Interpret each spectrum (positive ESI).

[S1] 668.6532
[(264.2677,30.9) = C18H34N+, (282.2775,11.0) = C18H36NO+, (300.2900,5.3) = C18H38NO2+, (339.2896,3.3) = C21H39O3+, (600.6080,4.9) = C41H78NO+ (loss of CH8O3), (618.6155,69.1) = C41H80NO2+ (loss of CH6O2), (632.6282,5.2) = C42H82NO2+ (loss of 2 H2O), (633.5760,5.0), (650.6403,45.3) = C42H84NO3+ (loss of H2O), (668.6506,100.0) = C42H86NO4+ (precursor)]
Assignment: Ion formula probably C42H86NO4+. Likely class: Sphingolipids. (p = 0.75). Elutes at 8.7 min.

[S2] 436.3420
[(149.0230,100.0) = C8H5O3+, (167.0332,11.4) = C8H7O4+, (191.0693,2.4), (209.0799,2.4), (279.0937,2.3), (279.1577,6.1) = C16H23O4+ (loss of C10H23N), (391.2820,15.2) = C24H39O4+ (loss of C2H7N), (436.3409,3.6) = C26H46NO4+ (precursor)]
Assignment: Ion formula probably C26H46NO4+. Likely class: Benzene and substituted derivatives. This scan alone may not settle the call. (p = 0.87). Elutes at 8.7 min.
Candidates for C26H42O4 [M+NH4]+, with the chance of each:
- 20% Dinonyl phthalate, CCCCCCCCCOC(=O)c1ccccc1C(=O)OCCCCCCCCC
- 6% 2-octadecoxycarbonylbenzoic acid, CCCCCCCCCCCCCCCCCCOC(=O)c1ccccc1C(=O)O
- 5% Octyl decyl phthalate, CCCCCCCCCCOC(=O)c1ccccc1C(=O)OCCCCCCCC
- 4% 2-(2-methylheptadecan-4-yloxycarbonyl)benzoic acid, CCCCCCCCCCCCCC(CC(C)C)OC(=O)c1ccccc1C(=O)O
- 4% 2-(16-methylheptadecan-5-yloxycarbonyl)benzoic acid, CCCCC(CCCCCCCCCCC(C)C)OC(=O)c1ccccc1C(=O)O
- 61% something else

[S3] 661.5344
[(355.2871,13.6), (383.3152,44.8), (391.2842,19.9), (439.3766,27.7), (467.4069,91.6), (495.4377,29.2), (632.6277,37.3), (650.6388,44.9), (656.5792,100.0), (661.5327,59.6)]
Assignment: Ion formula probably C39H74NaO6+. Elutes at 8.7 min.

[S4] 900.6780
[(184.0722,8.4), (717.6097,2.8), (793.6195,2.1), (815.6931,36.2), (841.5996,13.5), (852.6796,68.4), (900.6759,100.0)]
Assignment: Ion formula probably C52H96NNaO7P+. This ion alone may not settle the call. Elutes at 8.8 min.

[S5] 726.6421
[(295.2216,4.2), (369.3495,100.0) = C27H45+, (370.3526,7.3), (371.3569,6.0), (478.3846,9.0) = C29H52NO4+, (663.5634,7.3), (681.5670,3.6), (698.6072,24.2) = C45H80NO4+ (loss of C2H4), (698.6424,5.9) = C46H84NO3+ (loss of CO), (726.6323,36.7) = C47H84NO4+ (precursor)]
Assignment: Ion formula probably C47H84NO4+. This scan alone may not settle the call. (p = 0.64). Elutes at 8.8 min.

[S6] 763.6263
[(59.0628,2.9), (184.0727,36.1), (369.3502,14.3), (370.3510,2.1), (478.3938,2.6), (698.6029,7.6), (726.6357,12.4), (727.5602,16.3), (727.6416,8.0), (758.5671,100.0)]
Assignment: Ion formula probably C42H88N2O7P+. Some main peaks are unassigned, so the spectrum may be mixed. Elutes at 8.8 min.

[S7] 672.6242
[(252.2678,1.4) = C17H34N+, (264.2683,16.9) = C18H34N+, (282.2777,2.4) = C18H36NO+, (368.3858,0.6), (602.6207,0.9), (607.5612,1.1), (614.6205,3.1), (632.6313,28.1), (650.6406,4.4), (672.6241,100.0) = C42H83NNaO3+ (precursor)]
Assignment: Likely formula C42H83NO3 ([M+Na]+, ion C42H83NNaO3+). Likely class: Sphingolipids. (p = 0.96). Elutes at 8.9 min.

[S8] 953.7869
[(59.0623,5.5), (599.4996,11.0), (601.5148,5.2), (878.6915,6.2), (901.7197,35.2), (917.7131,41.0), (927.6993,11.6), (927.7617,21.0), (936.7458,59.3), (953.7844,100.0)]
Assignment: Ion formula probably C59H105N2O7+. This ion alone may not settle the call. Elutes at 8.9 min.

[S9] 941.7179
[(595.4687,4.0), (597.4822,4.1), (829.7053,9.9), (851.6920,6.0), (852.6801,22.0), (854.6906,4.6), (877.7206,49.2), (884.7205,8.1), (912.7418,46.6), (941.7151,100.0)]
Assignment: Ion formula probably C59H98NaO7+. This ion alone may not settle the call. Elutes at 9.0 min.

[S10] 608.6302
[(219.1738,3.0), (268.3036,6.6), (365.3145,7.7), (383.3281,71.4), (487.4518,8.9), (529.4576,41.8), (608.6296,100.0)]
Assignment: Ion formula probably C40H82NO2+. This scan alone may not settle the call. Elutes at 9.0 min.

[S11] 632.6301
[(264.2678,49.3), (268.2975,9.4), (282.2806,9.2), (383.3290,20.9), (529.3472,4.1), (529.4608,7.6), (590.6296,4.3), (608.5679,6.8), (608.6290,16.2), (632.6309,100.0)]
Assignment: Ion formula probably C42H82NO2+. This scan alone may not settle the call. Elutes at 9.0 min.

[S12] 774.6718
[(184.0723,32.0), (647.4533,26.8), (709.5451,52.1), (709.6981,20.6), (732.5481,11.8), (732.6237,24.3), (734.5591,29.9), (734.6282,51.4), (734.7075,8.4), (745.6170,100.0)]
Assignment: Mass differences fit C3H6 to 732.6237. Formula: undetermined. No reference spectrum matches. Elutes at 9.1 min.

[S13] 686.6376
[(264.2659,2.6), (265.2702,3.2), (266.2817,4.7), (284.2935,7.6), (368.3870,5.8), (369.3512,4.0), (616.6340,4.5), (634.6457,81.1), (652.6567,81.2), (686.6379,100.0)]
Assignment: Ion formula probably C43H85NNaO3+. This ion alone may not settle the call. Elutes at 9.1 min.

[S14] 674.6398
[(264.2671,28.4), (278.2823,20.1), (282.2780,3.6), (296.2933,3.2), (436.3404,3.2), (616.6360,2.7), (628.6342,8.9) = C41H83NNaO+ (loss of CH2O2), (646.6447,100.0) = C41H85NNaO2+ (loss of CO), (664.6545,22.7), (674.6340,31.7) = C42H85NNaO3+ (precursor)]
Assignment: Likely the lipid Cer 42:0;O2 (C42H85NO3, [M+Na]+). This scan alone may not settle the call. (p = 0.76). Elutes at 9.1 min.

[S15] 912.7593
[(575.5007,48.2) = C37H67O4+, (589.4803,35.0) = C37H65O5+, (599.5009,23.2) = C39H67O4+, (615.4919,20.8), (787.5996,39.5), (808.5801,32.4), (851.7083,25.2) = C55H95O6+ (loss of C2H7NO), (877.7234,55.2) = C57H97O6+ (loss of H2O + NH3), (886.7459,82.7) = C55H100NO7+ (loss of C2H2), (912.7599,100.0) = C57H102NO7+ (precursor)]
Assignment: Ion formula probably C57H102NO7+. This scan alone may not settle the call. (p = 0.77). Elutes at 9.1 min.

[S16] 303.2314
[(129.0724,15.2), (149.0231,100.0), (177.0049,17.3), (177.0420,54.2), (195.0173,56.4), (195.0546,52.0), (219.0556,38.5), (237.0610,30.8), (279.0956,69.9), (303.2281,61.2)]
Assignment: Formula: undetermined. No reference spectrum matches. Elutes at 9.2 min.

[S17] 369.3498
[(133.0997,5.9) = C10H13+, (135.1162,10.9) = C10H15+, (147.1161,16.0) = C11H15+, (149.1322,6.1) = C11H17+, (161.1313,14.2) = C12H17+, (163.0746,4.5), (175.1476,5.3) = C13H19+ (loss of C14H26), (279.0909,6.8), (360.3492,51.3), (369.3506,100.0) = C27H45+ (precursor)]
Assignment: Ion formula C27H45+; adduct and structure open. May be an in-source fragment. (p = 0.99). Elutes at 9.2 min.

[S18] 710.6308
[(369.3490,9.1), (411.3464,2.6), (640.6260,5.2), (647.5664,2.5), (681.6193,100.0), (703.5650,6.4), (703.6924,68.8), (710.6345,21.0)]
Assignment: Ion formula probably C43H84NO6+. This scan alone may not settle the call. Some main peaks are unassigned, so the spectrum may be mixed. Elutes at 9.3 min.

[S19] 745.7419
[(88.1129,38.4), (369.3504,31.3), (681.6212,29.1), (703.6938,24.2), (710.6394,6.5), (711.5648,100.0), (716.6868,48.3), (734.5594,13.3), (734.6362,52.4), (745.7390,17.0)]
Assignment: Mass differences fit C3H6 to 703.6938. Small ions: 88.1129 C5H14N+. Formula: undetermined. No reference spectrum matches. Elutes at 9.3 min.

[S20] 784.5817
[(184.0715,25.9) = C5H15NO4P+, (439.3745,26.8) = C27H51O4+, (465.3887,15.3), (478.3865,12.8) = C29H52NO4+, (521.4520,21.5) = C33H61O4+, (577.5125,12.2), (579.5292,24.3) = C37H71O4+, (726.6576,19.0), (738.6515,72.3), (784.5787,100.0) = C44H83NO8P+ (precursor)]
Assignment: Ion formula probably C44H83NO8P+. Likely class: Glycerophospholipids. (p = 0.74). Elutes at 9.6 min.

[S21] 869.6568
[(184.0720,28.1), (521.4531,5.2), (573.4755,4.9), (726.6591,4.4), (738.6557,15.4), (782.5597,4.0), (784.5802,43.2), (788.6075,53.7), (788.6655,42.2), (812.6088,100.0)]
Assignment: Ion formula probably C55H90NaO6+. This ion alone may not settle the call. Elutes at 9.6 min.

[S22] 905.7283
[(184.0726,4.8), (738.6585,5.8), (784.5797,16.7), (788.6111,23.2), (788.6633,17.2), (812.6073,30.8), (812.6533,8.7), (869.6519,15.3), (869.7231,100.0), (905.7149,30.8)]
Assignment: Ion formula probably C57H97N2O6+. This ion alone may not settle the call. Some main peaks are unassigned, so the spectrum may be mixed. Elutes at 9.6 min.

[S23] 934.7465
[(623.4982,27.3) = C41H67O4+, (784.5811,15.0), (788.6134,13.4) = C51H82NO5+ (loss of C8H18O2), (788.6660,15.3) = C56H86NO+ (loss of C3H14O6), (812.6083,34.9), (869.6548,25.1), (869.7233,87.5) = C55H97O7+ (loss of C4H3N), (905.7161,44.2) = C58H97O7+ (loss of CH3N), (905.7780,30.4), (934.7462,100.0) = C59H100NO7+ (precursor)]
Assignment: Ion formula probably C59H100NO7+. This ion alone may not settle the call. (p = 0.79). Elutes at 9.6 min.

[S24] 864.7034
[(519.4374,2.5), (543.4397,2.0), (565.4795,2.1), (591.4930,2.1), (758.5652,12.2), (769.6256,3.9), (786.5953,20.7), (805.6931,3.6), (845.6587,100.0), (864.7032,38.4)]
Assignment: Ion formula probably C55H94NO6+. Some main peaks are unassigned, so the spectrum may be mixed. Elutes at 9.7 min.

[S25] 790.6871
[(493.4220,11.9) = C31H57O4+, (495.4376,11.9) = C31H59O4+, (517.4218,9.1) = C33H57O4+, (519.4366,6.4) = C33H59O4+, (545.4527,8.7) = C35H61O4+, (573.4849,11.6) = C37H65O4+, (575.4993,5.3) = C37H67O4+, (752.6743,4.2) = C46H90NO6+ (loss of C3H2), (760.5781,14.8), (790.6856,100.0) = C49H92NO6+ (precursor)]
Assignment: Ion formula C49H92NO6+; adduct and structure open. Likely class: Glycerolipids. (p = 1.00). Elutes at 9.7 min.

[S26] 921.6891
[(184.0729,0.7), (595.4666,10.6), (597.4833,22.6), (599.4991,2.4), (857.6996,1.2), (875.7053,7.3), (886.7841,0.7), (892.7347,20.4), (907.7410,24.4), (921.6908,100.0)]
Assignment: Ion formula C59H94NaO6+; adduct and structure open. This ion alone may not settle the call. Elutes at 9.7 min.

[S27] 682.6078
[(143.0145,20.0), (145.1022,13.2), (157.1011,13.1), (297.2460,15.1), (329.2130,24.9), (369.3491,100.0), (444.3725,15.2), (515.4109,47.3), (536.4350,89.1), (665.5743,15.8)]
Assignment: Tentatively the lipid CE 18:2;O (C45H76O3, [M+NH4]+). Some main peaks are unassigned, so the spectrum may be mixed. Elutes at 9.7 min.

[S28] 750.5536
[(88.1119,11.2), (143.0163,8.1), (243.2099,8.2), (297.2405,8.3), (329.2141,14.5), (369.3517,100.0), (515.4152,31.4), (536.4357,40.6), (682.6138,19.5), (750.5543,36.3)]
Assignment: Small ions: 88.1119 C5H14N+. Formula: undetermined. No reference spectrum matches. Elutes at 9.7 min.

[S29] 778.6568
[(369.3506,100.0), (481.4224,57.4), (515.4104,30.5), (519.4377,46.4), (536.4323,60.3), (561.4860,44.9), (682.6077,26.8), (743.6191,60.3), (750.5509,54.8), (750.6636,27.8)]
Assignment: Mass differences fit CO to 750.6636, H2O + NH3 to 743.6191. Formula: undetermined. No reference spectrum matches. Elutes at 9.7 min.

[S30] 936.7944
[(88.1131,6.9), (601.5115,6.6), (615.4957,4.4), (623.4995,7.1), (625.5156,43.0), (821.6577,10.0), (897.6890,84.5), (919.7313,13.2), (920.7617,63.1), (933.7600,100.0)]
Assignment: Ion formula probably C60H106NO6+. Elutes at 9.7 min.

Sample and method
Organism: Homo sapiens
Material: plasma
Project: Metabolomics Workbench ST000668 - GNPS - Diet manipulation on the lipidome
